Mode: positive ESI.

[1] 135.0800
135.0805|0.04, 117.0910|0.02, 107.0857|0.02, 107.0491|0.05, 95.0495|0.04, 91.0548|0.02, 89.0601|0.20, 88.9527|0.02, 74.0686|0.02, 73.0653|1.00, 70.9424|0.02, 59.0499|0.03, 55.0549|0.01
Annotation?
The ion is C9H11O+. RT 159 s.

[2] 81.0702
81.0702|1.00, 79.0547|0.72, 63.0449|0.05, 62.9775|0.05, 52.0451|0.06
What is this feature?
Ion formula probably C6H9+. RT 166 s.

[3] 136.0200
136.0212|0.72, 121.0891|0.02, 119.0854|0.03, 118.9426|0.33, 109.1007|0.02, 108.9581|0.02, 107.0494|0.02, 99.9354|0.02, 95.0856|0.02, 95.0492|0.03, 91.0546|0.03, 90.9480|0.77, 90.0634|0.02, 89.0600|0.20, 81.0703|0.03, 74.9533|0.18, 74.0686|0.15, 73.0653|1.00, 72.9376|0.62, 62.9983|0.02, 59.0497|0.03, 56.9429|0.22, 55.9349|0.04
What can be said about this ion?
No confident formula. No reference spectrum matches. RT 156 s.

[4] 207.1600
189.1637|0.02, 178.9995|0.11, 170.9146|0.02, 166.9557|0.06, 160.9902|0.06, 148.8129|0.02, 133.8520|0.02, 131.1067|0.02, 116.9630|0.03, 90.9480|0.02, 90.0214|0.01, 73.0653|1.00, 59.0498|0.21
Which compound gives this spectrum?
Small ions: 73.0653 C4H9O+, 59.0498 C3H7O+. No confident formula. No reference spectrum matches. RT 164 s.

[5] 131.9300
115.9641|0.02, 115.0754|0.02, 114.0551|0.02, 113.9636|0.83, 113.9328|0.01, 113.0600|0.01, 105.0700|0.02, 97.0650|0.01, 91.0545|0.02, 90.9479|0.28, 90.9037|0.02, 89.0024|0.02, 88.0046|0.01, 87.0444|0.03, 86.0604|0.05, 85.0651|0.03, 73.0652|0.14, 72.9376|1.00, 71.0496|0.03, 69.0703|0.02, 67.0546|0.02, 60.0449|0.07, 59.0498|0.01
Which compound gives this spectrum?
No confident formula. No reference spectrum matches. RT 156 s.

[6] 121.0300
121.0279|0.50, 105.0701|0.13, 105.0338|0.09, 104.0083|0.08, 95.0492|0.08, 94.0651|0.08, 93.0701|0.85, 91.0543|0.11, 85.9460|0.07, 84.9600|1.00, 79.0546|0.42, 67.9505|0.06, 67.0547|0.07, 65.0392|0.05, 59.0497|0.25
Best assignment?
Ion formula probably C7H5O2+. Some main peaks are unassigned, so the spectrum may be mixed. RT 163 s.

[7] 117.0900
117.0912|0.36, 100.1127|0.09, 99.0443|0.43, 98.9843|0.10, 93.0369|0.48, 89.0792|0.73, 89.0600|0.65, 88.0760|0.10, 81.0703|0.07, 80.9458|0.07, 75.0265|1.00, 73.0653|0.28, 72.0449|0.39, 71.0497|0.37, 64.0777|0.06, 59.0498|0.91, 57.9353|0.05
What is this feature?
The ion is C6H13O2+. Some main peaks are unassigned, so the spectrum may be mixed. RT 167 s.

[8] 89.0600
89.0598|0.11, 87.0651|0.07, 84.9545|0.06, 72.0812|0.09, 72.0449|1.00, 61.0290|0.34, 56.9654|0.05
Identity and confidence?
The ion is C4H9O2+. This scan alone may not settle the call. Some main peaks are unassigned, so the spectrum may be mixed. RT 161 s.

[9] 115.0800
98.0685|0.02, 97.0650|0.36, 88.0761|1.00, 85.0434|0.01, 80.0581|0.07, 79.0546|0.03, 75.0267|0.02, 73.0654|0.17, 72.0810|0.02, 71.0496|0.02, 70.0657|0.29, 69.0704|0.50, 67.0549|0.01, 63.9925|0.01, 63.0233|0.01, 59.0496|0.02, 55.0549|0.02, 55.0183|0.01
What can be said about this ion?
No confident formula. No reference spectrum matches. RT 159 s.

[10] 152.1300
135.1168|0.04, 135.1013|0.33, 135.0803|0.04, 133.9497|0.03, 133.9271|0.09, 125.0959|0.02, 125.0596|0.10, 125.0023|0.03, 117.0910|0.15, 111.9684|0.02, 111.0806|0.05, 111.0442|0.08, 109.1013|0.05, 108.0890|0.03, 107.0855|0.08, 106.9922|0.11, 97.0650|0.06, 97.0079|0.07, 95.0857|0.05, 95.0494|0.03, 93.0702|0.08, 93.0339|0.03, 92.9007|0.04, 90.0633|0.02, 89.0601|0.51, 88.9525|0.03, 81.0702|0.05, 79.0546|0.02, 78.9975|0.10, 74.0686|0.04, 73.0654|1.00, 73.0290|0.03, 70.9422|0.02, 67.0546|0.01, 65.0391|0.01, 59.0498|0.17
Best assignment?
Small ions: 109.1013 C8H13+, 107.0855 C8H11+, 93.0702 C7H9+, 81.0702 C6H9+. No confident formula. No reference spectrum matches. RT 165 s.

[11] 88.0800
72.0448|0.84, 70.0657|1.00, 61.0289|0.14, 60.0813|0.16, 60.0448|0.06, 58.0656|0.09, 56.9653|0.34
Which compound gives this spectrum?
No confident formula. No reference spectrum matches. RT 156 s.

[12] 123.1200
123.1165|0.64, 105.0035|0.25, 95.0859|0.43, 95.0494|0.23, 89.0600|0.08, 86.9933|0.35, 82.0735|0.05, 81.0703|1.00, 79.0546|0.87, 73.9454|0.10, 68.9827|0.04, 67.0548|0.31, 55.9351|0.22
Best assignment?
No confident formula. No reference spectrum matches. RT 156 s.

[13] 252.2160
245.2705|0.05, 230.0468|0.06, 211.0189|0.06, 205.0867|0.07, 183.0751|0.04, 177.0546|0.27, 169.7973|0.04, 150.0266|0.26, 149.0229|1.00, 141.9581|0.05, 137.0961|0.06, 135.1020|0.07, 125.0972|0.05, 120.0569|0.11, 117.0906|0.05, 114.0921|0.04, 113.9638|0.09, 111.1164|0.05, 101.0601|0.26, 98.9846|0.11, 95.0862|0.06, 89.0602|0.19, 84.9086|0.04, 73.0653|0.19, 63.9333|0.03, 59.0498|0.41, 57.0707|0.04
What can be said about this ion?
Small ions: 135.1020 C6H15O3+. No confident formula. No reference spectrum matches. RT 161 s.

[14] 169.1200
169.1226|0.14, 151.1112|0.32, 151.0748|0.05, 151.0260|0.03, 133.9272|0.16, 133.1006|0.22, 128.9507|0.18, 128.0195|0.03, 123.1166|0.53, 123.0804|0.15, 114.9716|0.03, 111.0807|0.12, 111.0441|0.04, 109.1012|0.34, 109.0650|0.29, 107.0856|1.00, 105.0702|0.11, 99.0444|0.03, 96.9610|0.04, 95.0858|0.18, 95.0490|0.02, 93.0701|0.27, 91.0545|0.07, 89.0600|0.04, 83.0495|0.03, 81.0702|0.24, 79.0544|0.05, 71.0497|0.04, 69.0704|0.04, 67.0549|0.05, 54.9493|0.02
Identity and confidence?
Ion C10H17O2+, likely [M+H]+ of C10H16O2; structure open. Confidence 0.86. RT 165 s.
Assigned peaks: 67.0549 C5H7+; 69.0704 C5H9+; 79.0544 C6H7+ (loss of C4H10O2); 81.0702 C6H9+ (loss of C4H8O2); 91.0545 C7H7+ (loss of C3H10O2); 93.0701 C7H9+ (loss of C3H8O2); 95.0858 C7H11+ (loss of C3H6O2); 105.0702 C8H9+ (loss of C2H8O2); 107.0856 C8H11+ (loss of C2H6O2); 109.0650 C7H9O+ (loss of C3H8O); 109.1012 C8H13+ (loss of C2H4O2); 111.0807 C7H11O+ (loss of C3H6O); 123.0804 C8H11O+ (loss of C2H6O); 123.1166 C9H15+ (loss of CH2O2); 133.1006 C10H13+ (loss of 2 H2O); 151.1112 C10H15O+ (loss of H2O); 169.1226 C10H17O2+ (precursor)

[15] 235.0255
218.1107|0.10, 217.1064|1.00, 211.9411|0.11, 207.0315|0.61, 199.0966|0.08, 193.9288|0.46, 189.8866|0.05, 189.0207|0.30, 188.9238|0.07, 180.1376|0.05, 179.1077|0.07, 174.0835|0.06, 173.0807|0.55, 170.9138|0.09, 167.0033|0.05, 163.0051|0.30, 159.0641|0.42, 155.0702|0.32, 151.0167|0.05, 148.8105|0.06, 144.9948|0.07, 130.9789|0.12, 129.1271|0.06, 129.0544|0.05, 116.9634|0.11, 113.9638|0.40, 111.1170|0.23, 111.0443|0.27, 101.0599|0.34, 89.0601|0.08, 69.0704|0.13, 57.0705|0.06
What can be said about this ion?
Reads as iron adduct ion (FeC7H15O5+). Confidence 0.90. RT 155 s.

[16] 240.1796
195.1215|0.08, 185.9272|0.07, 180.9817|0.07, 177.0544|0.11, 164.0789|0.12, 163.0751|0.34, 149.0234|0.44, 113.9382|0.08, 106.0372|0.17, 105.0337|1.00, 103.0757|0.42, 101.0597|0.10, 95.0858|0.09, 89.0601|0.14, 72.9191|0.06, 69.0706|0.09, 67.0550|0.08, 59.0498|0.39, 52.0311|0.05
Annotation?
The ion is C10H26NO5+. RT 165 s.

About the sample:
The study covers: Bacteria, Fungi
Instrument: Q Exactive Plus
Study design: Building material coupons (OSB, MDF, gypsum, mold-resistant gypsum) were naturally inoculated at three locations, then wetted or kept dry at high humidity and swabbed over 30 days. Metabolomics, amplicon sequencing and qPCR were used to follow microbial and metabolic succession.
Material: building material coupon swab
Setting: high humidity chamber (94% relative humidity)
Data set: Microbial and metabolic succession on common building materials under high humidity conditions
Tags: metabolomics, built environment
